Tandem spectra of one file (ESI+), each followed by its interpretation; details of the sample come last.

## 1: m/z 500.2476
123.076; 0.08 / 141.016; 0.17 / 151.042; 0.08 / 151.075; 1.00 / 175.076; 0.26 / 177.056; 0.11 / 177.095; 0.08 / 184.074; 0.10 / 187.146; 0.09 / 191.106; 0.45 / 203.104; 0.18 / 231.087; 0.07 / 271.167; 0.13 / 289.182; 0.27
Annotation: Ion formula probably C24H38NO10+. tR 287 s.
Peak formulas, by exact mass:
  m/z 289.182 C21H23N+•
  m/z 231.087 C10H15O6+
  m/z 191.106 C12H15O2+
  m/z 177.056 C13H7N+•
  m/z 175.076 C11H11O2+
  m/z 151.075 C9H11O2+

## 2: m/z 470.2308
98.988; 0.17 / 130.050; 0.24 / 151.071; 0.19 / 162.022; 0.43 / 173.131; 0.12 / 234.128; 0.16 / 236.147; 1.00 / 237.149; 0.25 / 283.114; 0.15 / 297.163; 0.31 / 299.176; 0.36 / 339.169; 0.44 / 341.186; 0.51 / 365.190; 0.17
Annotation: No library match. Tentative formulas, best first: C22H36N3O6S+ 0.08. Fragments with one fitting formula: 130.050 C5H8NO3+. tR 288 s.

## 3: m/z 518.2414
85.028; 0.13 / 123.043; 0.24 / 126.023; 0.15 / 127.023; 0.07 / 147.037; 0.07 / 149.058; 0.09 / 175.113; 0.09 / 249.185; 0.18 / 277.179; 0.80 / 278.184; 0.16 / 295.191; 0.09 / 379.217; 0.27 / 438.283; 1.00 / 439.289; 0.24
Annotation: C24H40NO9S+; most likely C24H39NO9S as [M+H]+. No structure assigned. tR 288 s.
Ranked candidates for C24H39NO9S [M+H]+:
  C[N+](C)(C)CC(CC(=O)[O-])OC(=O)CCCCCCCCCCc1cc(O)cc(OS(=O)(=O)O)c1 (in silico), p=0.22
  something else, p=0.78
Peak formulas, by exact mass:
  m/z 438.283 C24H40NO6+ (loss of SO3)
  m/z 295.191 C17H27O4+
  m/z 277.179 C17H25O3+
  m/z 249.185 C16H25O2+
  m/z 126.023 C2H8NO3S+
  m/z 123.043 C7H7O2+
  m/z 85.028 C4H5O2+

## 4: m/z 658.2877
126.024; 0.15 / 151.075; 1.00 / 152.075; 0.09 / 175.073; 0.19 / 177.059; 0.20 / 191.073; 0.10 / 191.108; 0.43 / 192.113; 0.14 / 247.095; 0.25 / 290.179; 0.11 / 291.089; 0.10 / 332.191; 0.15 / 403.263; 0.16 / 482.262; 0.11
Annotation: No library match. No confident formula. tR 290 s.

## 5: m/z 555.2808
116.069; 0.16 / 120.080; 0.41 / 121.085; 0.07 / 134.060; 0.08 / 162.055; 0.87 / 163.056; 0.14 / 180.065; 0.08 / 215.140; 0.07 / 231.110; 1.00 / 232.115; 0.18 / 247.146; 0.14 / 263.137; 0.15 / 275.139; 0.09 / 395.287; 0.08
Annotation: C29H39N4O7+; most likely C29H38N4O7 as [M+H]+. No structure assigned. tR 290 s.
Ranked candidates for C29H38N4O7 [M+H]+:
  CC(C)CC(N)C(=O)NC(C(=O)NC(Cc1ccccc1)C(=O)N1CCCC1C(=O)O)C(O)c1ccc(O)cc1 (in silico), p=0.14
  CC(C)CC(NC(=O)C(N)C(O)c1ccc(O)cc1)C(=O)NC(Cc1ccccc1)C(=O)N1CCCC1C(=O)O (in silico), p=0.03
  something else, p=0.83
Peak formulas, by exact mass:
  m/z 275.139 C15H19N2O3+
  m/z 247.146 C19H19+
  m/z 215.140 C10H19N2O3+
  m/z 180.065 C9H10NO3+
  m/z 162.055 C9H8NO2+
  m/z 134.060 C8H8NO+
  m/z 120.080 C8H10N+

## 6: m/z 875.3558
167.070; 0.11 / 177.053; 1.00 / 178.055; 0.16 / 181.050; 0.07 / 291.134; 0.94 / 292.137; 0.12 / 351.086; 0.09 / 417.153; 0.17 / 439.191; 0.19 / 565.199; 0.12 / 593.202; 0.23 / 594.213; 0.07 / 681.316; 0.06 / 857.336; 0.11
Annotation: Ion formula probably C46H55N2O15+. tR 293 s.
Peak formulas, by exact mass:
  m/z 681.316 C40H45N2O8+
  m/z 594.213 C35H32NO8+
  m/z 593.202 C32H33O11+
  m/z 417.153 C22H25O8+
  m/z 291.134 C15H19N2O4+
  m/z 181.050 C9H9O4+
  m/z 167.070 C9H11O3+

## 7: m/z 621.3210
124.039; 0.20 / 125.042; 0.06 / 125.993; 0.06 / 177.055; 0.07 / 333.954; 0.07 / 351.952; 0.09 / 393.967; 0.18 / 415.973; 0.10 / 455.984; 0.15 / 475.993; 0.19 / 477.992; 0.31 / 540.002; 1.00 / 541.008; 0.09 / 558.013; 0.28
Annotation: Ion formula probably C29H45N6O9+. A better scan would help confirm this. Some main peaks are unassigned, so the spectrum may be mixed. tR 295 s.

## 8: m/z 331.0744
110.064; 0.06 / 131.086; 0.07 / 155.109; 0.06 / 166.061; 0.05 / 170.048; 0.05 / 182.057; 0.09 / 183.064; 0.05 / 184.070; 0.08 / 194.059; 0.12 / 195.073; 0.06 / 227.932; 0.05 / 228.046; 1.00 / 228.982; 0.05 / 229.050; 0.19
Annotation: Ion formula probably C16H15N2O4S+. tR 298 s.
Peak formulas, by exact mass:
  m/z 228.046 C13H10NOS+
  m/z 194.059 C13H8NO+
  m/z 183.064 C9H11O4+
  m/z 131.086 C10H11+

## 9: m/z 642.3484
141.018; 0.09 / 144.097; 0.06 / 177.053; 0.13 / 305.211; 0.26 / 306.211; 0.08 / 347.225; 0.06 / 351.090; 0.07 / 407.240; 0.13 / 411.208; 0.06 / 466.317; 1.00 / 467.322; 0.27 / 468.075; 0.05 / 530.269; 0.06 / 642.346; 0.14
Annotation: C32H52NO12+; most likely C32H51NO12 as [M+H]+. No structure assigned. tR 299 s.
Ranked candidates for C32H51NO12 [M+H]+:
  C[N+](C)(C)CC(CC(=O)[O-])OC(=O)CCCCCCCCCCCCc1cc(O)cc(OC2OC(C(=O)O)C(O)C(O)C2O)c1 (in silico), p=0.16
  something else, p=0.84
Peak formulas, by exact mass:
  m/z 642.346 precursor
  m/z 466.317 C26H44NO6+
  m/z 407.240 C23H35O6+
  m/z 351.090 C13H19O11+
  m/z 305.211 C19H29O3+
  m/z 141.018 C6H5O4+

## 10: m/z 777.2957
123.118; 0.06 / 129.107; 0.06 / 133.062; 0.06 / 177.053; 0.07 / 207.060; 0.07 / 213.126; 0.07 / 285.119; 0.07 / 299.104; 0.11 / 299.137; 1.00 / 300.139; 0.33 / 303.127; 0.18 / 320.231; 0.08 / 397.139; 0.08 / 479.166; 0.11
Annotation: C39H45N4O13+; most likely C39H44N4O13 as [M+H]+. No structure assigned. A better scan would help confirm this. tR 301 s.
Peak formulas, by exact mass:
  m/z 479.166 C22H27N2O10+
  m/z 303.127 C10H23O10+
  m/z 299.137 C17H19N2O3+
  m/z 207.060 C6H11N2O6+

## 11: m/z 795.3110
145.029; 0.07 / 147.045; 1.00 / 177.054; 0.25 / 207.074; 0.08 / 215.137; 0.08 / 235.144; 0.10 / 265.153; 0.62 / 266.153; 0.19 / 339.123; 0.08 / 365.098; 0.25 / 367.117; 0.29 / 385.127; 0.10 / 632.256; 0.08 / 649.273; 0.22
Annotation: Ion formula probably C44H47N2O12+. A better scan would help confirm this. tR 303 s.
Peak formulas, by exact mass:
  m/z 385.127 C21H21O7+
  m/z 367.117 C21H19O6+
  m/z 365.098 C16H17N2O8+
  m/z 339.123 C20H19O5+
  m/z 266.153 C18H20NO+
  m/z 265.153 C14H21N2O3+
  m/z 235.144 C13H19N2O2+
  m/z 177.054 C10H9O3+
  m/z 145.029 C9H5O2+

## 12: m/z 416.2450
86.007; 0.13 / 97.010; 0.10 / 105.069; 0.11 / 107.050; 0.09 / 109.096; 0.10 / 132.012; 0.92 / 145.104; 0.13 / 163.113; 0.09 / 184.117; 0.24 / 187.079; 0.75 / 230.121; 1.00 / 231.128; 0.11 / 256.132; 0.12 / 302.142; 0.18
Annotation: Ion formula probably C21H38NO5S+. A better scan would help confirm this. tR 306 s.
Peak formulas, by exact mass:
  m/z 302.142 C14H24NO4S+
  m/z 230.121 C11H20NO2S+
  m/z 187.079 C9H15O2S+
  m/z 145.104 C8H17S+
  m/z 107.050 C7H7O+
  m/z 105.069 C8H9+
  m/z 97.010 C5H5S+

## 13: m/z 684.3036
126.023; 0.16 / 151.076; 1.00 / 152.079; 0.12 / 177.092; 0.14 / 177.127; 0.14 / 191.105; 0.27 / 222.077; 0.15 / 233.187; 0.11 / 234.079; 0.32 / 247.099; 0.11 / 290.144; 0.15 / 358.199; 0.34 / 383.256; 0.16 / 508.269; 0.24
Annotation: Ion formula probably C33H50NO12S+. tR 306 s.
Ranked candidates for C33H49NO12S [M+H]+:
  CC(=CCCC1(C)CCc2cc(OC3OC(C(=O)O)C(O)C(O)C3O)c(C)c(C)c2O1)CCC=C(C)CCC(=O)NCCS(=O)(=O)O (in silico), p=0.14
  something else, p=0.86
Peak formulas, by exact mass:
  m/z 383.256 C25H35O3+
  m/z 358.199 C21H28NO4+
  m/z 247.099 C11H19O4S+
  m/z 234.079 C9H16NO4S+
  m/z 222.077 C11H12NO4+
  m/z 191.105 C12H15O2+
  m/z 177.127 C12H17O+
  m/z 151.076 C9H11O2+
  m/z 126.023 C2H8NO3S+

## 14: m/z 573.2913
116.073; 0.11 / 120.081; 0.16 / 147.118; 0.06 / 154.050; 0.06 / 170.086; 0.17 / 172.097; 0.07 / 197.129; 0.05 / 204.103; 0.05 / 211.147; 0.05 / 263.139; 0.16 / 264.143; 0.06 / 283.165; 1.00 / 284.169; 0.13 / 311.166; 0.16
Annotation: Ion formula probably C29H41N4O8+. A better scan would help confirm this. tR 306 s.
Peak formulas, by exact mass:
  m/z 283.165 C14H23N2O4+
  m/z 263.139 C14H19N2O3+
  m/z 211.147 C16H19+
  m/z 197.129 C10H17N2O2+
  m/z 172.097 C8H14NO3+
  m/z 154.050 C7H8NO3+
  m/z 120.081 C8H10N+

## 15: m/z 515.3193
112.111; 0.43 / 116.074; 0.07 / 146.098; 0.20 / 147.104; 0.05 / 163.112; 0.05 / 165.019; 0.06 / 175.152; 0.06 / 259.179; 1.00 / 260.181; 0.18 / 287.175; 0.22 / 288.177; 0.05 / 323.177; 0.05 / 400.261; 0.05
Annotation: C28H43N4O5+; most likely C28H42N4O5 as [M+H]+. No structure assigned. tR 306 s.
Peak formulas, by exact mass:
  m/z 323.177 C25H23+
  m/z 287.175 C17H23N2O2+
  m/z 259.179 C16H23N2O+
  m/z 165.019 C8H5O4+
  m/z 163.112 C11H15O+
  m/z 112.111 C7H14N+

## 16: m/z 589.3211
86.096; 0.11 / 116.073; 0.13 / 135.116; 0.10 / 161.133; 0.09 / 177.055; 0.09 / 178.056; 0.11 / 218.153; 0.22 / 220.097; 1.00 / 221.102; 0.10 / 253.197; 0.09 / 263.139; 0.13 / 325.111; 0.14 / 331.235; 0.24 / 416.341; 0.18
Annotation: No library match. No confident formula. Fragments with one fitting formula: 161.133 C12H17+, 135.116 C10H15+, 86.096 C5H12N+. tR 308 s.

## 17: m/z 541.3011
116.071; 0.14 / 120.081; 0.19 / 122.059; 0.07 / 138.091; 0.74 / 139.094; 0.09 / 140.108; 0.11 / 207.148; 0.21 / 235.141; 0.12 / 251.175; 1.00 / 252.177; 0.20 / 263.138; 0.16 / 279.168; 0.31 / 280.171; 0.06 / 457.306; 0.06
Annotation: C29H41N4O6+; most likely C29H40N4O6 as [M+H]+. No structure assigned. tR 308 s.
Peak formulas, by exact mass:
  m/z 457.306 C27H41N2O4+ (loss of C2N2O2)
  m/z 279.168 C15H23N2O3+
  m/z 263.138 C14H19N2O3+
  m/z 251.175 C14H23N2O2+
  m/z 207.148 C12H19N2O+
  m/z 140.108 C8H14NO+
  m/z 138.091 C8H12NO+
  m/z 122.059 C7H8NO+
  m/z 120.081 C8H10N+
  m/z 116.071 C5H10NO2+

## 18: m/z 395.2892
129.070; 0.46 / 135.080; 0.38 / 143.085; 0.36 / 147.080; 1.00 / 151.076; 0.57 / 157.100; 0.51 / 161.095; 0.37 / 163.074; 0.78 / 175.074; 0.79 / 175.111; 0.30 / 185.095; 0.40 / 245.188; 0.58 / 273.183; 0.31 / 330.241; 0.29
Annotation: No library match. Tentative formulas, best first: C22H39N2O4+ 0.43. Fragments with one fitting formula: 143.085 C11H11+, 129.070 C10H9+. tR 310 s.

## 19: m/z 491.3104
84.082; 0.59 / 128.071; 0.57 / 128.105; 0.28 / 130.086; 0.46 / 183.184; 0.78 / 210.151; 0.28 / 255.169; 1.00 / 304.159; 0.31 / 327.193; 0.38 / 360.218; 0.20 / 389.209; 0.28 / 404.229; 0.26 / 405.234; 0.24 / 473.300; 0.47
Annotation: Ion formula probably C27H43N2O6+. tR 313 s.
Ranked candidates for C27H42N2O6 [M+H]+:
  CC12CCC(=O)C=C1CCC1C2C(O)CC2(C)C1CCC2(O)C(=O)COC(=O)C(N)CCCCN, p=0.19
  something else, p=0.81
Peak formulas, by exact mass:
  m/z 473.300 C27H41N2O5+ (loss of H2O)
  m/z 404.229 C22H32N2O5+•
  m/z 327.193 C21H27O3+
  m/z 255.169 C13H23N2O3+
  m/z 130.086 C6H12NO2+
  m/z 128.071 C6H10NO2+

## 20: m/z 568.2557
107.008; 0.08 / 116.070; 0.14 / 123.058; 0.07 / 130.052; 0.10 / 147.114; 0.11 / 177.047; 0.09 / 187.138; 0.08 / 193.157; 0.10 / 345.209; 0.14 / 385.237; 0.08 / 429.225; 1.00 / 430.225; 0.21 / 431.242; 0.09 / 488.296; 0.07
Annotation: C26H43NNaO9S+; most likely C26H43NO9S as [M+Na]+. No structure assigned. Another ion of the same compound would help confirm this. tR 314 s.
Peak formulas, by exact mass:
  m/z 488.296 C26H43NNaO6+ (loss of SO3)
  m/z 345.209 C18H33O4S+
  m/z 193.157 C11H22NaO+
  m/z 116.070 C5H10NO2+

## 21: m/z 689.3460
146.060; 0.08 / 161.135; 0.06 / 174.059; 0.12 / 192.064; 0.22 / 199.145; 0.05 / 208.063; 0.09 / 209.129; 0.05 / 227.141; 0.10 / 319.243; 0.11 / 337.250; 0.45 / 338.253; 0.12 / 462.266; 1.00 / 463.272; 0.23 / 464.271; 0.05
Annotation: Ion formula probably C36H53N2O9S+. tR 316 s.
Ranked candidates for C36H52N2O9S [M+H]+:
  CC(CCC(=O)NCCS(=O)(=O)O)C1CCC2C3C(O)CC4CC(OC(=O)CC5C(=O)Nc6ccccc65)CCC4(C)C3CC(O)C12C (in silico), p=0.16
  something else, p=0.84
Peak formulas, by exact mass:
  m/z 463.272 C23H43O7S+
  m/z 209.129 C11H17N2O2+
  m/z 208.063 C7H14NO4S+
  m/z 174.059 C7H12NO2S+
  m/z 161.135 C9H21S+
  m/z 146.060 C9H8NO+

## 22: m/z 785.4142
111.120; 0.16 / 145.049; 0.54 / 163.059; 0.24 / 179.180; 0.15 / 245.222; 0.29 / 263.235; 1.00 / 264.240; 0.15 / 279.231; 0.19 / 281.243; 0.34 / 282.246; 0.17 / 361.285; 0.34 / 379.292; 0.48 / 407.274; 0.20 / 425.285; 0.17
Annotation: Ion formula probably C36H65O18+. A better scan would help confirm this. tR 317 s.

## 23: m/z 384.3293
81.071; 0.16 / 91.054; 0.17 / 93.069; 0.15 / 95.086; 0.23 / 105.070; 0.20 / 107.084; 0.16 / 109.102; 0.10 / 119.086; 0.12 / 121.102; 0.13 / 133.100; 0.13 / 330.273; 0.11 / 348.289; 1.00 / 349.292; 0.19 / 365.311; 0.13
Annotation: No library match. No confident formula. Fragments with one fitting formula: 119.086 C9H11+, 109.102 C8H13+, 105.070 C8H9+, 95.086 C7H11+, 93.069 C7H9+, 91.054 C7H7+. tR 318 s.

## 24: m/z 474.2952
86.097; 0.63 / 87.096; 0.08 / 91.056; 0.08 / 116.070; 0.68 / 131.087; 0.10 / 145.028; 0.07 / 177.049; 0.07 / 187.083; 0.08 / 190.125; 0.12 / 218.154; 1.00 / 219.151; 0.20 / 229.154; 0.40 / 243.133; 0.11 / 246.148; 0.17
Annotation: Ion formula probably C26H40N3O5+. tR 318 s.
Peak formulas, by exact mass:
  m/z 246.148 C15H20NO2+
  m/z 243.133 C11H19N2O4+
  m/z 229.154 C11H21N2O3+
  m/z 218.154 C14H20NO+
  m/z 145.028 C9H5O2+
  m/z 116.070 C5H10NO2+

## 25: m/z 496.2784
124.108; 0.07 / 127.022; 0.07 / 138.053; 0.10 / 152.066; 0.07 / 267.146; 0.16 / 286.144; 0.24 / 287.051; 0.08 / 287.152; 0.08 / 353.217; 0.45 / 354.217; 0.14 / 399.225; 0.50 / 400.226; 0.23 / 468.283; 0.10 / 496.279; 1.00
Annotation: C26H39N3NaO5+; most likely C26H39N3O5 as [M+Na]+. No structure assigned. Another ion of the same compound would help confirm this. tR 319 s.
Peak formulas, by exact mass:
  m/z 496.279 precursor
  m/z 468.283 C25H39N3NaO4+ (loss of CO)
  m/z 287.152 C18H20N2Na+
  m/z 287.051 C11H10N3NaO5+•
  m/z 286.144 C17H20NO3+
  m/z 267.146 C15H20N2NaO+
  m/z 152.066 C3H10N3O4+
  m/z 138.053 C5H9NNaO2+

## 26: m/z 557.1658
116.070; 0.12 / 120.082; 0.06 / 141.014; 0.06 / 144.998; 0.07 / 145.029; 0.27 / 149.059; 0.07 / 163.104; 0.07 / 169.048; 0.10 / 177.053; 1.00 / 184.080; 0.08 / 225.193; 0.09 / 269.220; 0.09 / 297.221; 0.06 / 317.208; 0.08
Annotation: Ion formula probably C28H29O12+. A better scan would help confirm this. tR 320 s.
Peak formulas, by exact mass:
  m/z 177.053 C10H9O3+
  m/z 149.059 C9H9O2+
  m/z 144.998 CH5O8+

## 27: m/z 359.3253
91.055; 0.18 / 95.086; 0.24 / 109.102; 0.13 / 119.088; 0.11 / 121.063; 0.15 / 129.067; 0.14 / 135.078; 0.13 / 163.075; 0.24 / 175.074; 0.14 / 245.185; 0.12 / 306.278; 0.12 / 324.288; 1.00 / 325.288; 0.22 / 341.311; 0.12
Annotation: Ion formula probably C20H43N2O3+. A better scan would help confirm this. tR 321 s.
Peak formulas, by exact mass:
  m/z 324.288 C20H38NO2+ (loss of H2O + NH3)
  m/z 306.278 C20H36NO+ (loss of 2 H2O + NH3)
  m/z 245.185 C12H25N2O3+
  m/z 129.067 C5H9N2O2+
  m/z 109.102 C8H13+
  m/z 95.086 C7H11+

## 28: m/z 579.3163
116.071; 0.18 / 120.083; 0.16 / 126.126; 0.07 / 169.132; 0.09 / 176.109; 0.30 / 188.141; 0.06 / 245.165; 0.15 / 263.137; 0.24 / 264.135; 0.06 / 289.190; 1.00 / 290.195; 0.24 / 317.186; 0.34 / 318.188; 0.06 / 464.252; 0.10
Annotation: C32H43N4O6+; most likely C32H42N4O6 as [M+H]+. No structure assigned. tR 323 s.
Peak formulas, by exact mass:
  m/z 464.252 C27H34N3O4+
  m/z 317.186 C18H25N2O3+
  m/z 289.190 C17H25N2O2+
  m/z 245.165 C15H21N2O+
  m/z 116.071 C5H10NO2+

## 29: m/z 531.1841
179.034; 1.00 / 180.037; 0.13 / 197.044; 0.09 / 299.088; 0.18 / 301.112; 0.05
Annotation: C27H31O11+; most likely C27H30O11 as [M+H]+. No structure assigned. tR 323 s.
Peak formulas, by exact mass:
  m/z 301.112 C10H21O10+
  m/z 197.044 C9H9O5+
  m/z 179.034 C9H7O4+

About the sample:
Organism or sample type: Mus musculus
Instrument: maXis
Preparation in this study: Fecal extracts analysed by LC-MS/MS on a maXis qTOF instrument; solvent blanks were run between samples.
Material: feces
Method: maXis qTOF, LC-MS/MS
Time: 48 hours
Treatment: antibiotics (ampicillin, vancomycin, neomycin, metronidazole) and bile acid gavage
Data set: Antibiotic Mice Gavage Fecal Longitudinal Study
Keywords: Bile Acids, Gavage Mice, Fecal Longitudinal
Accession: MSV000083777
